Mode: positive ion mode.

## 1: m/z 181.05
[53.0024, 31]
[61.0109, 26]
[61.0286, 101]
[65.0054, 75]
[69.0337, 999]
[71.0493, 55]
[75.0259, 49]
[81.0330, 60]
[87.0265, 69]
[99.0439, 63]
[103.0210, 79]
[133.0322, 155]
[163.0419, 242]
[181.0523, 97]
Low-mass fragments fit 99.0439 C5H7O2+, 81.0330 C5H5O+, 71.0493 C4H7O+, 69.0337 C4H5O+, 61.0286 C2H5O2+. Retention 540 s.

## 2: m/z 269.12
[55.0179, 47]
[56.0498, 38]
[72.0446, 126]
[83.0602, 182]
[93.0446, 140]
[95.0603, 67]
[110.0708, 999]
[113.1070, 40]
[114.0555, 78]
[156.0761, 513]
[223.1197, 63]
Low-mass fragments fit 156.0761 C6H10N3O2+, 110.0708 C5H8N3+, 95.0603 C5H7N2+, 83.0602 C4H7N2+. Retention 542 s.

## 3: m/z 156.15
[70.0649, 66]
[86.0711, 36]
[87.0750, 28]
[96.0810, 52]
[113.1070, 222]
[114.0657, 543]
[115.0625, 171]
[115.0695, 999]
Low-mass fragments fit 113.1070 C6H13N2+, 96.0810 C6H10N+, 70.0649 C4H8N+. Retention 544 s.

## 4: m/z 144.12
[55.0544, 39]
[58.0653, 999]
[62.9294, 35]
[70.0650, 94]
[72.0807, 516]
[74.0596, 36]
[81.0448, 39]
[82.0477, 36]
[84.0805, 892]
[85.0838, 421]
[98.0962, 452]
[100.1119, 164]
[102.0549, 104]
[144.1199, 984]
Not annotated. Retention 545 s.

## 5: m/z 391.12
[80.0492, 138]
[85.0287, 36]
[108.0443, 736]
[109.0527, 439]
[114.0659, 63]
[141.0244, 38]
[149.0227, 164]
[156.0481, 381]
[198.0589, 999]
Low-mass fragments fit 114.0659 C4H8N3O+, 108.0443 C6H6NO+, 80.0492 C5H6N+. Retention 545 s.

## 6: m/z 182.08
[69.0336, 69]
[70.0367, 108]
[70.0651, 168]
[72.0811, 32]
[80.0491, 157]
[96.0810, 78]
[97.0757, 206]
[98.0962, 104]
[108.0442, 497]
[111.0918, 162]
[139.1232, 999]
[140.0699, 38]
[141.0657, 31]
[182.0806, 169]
Low-mass fragments fit 108.0442 C6H6NO+, 98.0962 C6H12N+, 96.0810 C6H10N+, 80.0491 C5H6N+, 70.0651 C4H8N+, 69.0336 C4H5O+. Retention 545 s.

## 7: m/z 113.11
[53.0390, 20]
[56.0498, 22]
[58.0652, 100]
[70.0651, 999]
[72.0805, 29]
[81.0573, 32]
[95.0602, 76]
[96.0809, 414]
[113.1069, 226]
No confident match or formula. Retention 546 s.

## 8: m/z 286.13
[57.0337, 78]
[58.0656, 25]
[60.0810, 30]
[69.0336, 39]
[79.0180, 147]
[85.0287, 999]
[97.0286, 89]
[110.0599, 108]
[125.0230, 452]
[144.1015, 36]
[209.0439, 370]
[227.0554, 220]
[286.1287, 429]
Low-mass fragments fit 125.0230 C6H5O3+, 110.0599 C6H8NO+, 97.0286 C5H5O2+, 85.0287 C4H5O2+, 79.0180 C5H3O+, 57.0337 C3H5O+. Retention 546 s.

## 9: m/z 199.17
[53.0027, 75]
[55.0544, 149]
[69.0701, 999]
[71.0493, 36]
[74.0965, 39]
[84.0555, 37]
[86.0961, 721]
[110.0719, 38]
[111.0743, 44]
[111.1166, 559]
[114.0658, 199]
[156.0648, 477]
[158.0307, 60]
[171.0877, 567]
Low-mass fragments fit 111.1166 C8H15+, 69.0701 C5H9+, 55.0544 C4H7+. Retention 547 s.

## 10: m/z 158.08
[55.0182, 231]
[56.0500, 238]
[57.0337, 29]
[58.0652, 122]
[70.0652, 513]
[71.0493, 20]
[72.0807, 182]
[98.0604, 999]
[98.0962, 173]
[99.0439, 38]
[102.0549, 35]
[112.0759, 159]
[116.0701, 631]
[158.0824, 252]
Low-mass fragments fit 116.0701 C5H10NO2+, 112.0759 C6H10NO+, 98.0962 C6H12N+, 98.0604 C5H8NO+, 72.0807 C4H10N+, 70.0652 C4H8N+, 58.0652 C3H8N+, 55.0182 C3H3O+. Retention 547 s.

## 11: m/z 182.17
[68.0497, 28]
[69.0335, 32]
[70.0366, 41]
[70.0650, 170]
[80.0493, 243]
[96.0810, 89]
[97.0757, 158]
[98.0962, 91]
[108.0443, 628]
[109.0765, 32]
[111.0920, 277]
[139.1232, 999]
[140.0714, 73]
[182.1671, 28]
No annotation. Retention 547 s.

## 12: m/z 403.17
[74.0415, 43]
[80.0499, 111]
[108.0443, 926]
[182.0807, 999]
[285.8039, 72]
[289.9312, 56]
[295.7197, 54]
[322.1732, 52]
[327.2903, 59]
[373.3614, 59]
Low-mass fragments fit 108.0443 C6H6NO+, 80.0499 C5H6N+. Retention 548 s.

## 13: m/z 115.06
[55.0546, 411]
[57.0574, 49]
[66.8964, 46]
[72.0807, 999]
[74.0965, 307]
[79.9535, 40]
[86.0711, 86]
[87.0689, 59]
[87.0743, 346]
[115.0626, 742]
No annotation. Retention 549 s.

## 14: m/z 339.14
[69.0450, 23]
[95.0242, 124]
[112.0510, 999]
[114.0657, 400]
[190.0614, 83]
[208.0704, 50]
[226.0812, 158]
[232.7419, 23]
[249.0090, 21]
Low-mass fragments fit 114.0657 C4H8N3O+, 95.0242 C4H3N2O+. Retention 549 s.

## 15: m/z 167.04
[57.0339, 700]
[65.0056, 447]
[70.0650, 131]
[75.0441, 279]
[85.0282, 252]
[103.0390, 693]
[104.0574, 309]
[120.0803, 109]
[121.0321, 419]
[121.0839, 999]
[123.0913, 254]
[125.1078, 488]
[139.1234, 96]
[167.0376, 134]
Unassigned. Retention 549 s.

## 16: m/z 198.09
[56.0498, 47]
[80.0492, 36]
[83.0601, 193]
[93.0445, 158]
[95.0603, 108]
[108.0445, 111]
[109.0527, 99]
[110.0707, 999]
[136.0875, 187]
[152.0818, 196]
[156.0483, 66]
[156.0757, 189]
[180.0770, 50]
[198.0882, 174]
Low-mass fragments fit 108.0445 C6H6NO+. Retention 549 s.

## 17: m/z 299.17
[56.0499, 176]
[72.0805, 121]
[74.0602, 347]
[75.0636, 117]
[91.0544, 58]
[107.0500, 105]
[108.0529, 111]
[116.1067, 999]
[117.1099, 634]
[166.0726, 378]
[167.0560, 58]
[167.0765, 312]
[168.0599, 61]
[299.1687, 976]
Low-mass fragments fit 167.0560 C6H7N4O2+, 116.1067 C6H14NO+, 91.0544 C7H7+, 74.0602 C3H8NO+, 72.0805 C4H10N+, 56.0499 C3H6N+. Retention 550 s.

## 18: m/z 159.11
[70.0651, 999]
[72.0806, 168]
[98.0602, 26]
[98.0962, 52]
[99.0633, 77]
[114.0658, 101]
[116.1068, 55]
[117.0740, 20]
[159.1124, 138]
Low-mass fragments fit 114.0658 C4H8N3O+. Retention 550 s.

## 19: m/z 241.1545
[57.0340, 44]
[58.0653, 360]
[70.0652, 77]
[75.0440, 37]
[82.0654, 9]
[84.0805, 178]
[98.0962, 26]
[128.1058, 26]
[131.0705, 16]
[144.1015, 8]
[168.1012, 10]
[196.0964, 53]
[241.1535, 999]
Low-mass fragments fit 98.0962 C6H12N+, 84.0805 C5H10N+, 75.0440 C3H7O2+, 70.0652 C4H8N+, 58.0653 C3H8N+. Retention 550 s.

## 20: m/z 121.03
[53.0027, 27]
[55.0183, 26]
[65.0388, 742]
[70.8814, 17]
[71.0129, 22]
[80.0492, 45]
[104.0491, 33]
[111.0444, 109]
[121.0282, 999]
Low-mass fragments fit 65.0388 C5H5+. Retention 551 s.

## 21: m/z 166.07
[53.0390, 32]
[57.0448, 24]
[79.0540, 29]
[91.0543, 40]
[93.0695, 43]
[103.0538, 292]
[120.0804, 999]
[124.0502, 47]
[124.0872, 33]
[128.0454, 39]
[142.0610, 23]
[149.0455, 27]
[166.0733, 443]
Low-mass fragments fit 120.0804 C8H10N+, 103.0538 C8H7+. Retention 552 s.

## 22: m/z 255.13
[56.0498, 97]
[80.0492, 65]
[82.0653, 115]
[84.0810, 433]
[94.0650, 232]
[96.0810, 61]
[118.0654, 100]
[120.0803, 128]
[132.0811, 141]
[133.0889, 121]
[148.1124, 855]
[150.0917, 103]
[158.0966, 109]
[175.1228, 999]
Low-mass fragments fit 96.0810 C6H10N+, 84.0810 C5H10N+, 82.0653 C5H8N+, 56.0498 C3H6N+. Retention 553 s.

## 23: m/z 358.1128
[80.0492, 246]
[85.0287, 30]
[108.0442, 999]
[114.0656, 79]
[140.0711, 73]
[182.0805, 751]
Low-mass fragments fit 114.0656 C4H8N3O+, 108.0442 C6H6NO+, 80.0492 C5H6N+. Retention 554 s.

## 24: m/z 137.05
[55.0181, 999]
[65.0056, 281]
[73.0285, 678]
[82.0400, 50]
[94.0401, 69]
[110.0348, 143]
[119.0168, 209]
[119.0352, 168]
Unknown. Retention 554 s.

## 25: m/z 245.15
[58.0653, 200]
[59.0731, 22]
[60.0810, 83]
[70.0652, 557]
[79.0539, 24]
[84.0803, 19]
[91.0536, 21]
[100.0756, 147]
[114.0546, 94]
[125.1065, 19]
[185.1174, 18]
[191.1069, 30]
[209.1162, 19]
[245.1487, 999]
Low-mass fragments fit 114.0546 C5H8NO2+, 100.0756 C5H10NO+, 70.0652 C4H8N+, 60.0810 C3H10N+, 58.0653 C3H8N+. Retention 554 s.

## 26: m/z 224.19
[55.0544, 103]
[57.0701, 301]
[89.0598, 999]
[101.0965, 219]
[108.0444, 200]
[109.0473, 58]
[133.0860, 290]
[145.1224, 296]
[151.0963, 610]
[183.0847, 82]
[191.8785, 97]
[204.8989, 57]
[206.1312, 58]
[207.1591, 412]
Unknown. Retention 554 s.

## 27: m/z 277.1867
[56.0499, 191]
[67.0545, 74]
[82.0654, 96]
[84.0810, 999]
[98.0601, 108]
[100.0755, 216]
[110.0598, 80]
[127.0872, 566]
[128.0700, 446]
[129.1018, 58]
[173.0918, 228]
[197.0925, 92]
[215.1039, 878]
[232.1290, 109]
Low-mass fragments fit 173.0918 C7H13N2O3+, 129.1018 C6H13N2O+, 110.0598 C6H8NO+, 100.0755 C5H10NO+, 98.0601 C5H8NO+, 84.0810 C5H10N+, 82.0654 C5H8N+, 67.0545 C5H7+, 56.0499 C3H6N+. Retention 554 s.

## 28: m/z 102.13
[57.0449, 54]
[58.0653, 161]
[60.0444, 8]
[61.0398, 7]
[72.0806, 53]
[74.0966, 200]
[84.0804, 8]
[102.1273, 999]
No annotation. Retention 555 s.

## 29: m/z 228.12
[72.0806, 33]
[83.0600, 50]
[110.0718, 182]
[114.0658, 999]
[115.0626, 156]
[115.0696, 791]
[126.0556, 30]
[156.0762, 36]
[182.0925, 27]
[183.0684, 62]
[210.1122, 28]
Low-mass fragments fit 83.0600 C4H7N2+. Retention 555 s.

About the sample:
Organism: Homo sapiens
Mass spectrometer: Q Exactive
Preparation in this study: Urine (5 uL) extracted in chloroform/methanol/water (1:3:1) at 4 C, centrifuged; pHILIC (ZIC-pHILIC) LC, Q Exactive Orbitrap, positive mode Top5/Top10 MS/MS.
Sample: smoking: ExSmoker; clinical group: resistant hypertension patients; extract: chloroform/methanol/water (1:3:1); material: urine; method: pHILIC, Q Exactive, positive mode MS/MS
Project: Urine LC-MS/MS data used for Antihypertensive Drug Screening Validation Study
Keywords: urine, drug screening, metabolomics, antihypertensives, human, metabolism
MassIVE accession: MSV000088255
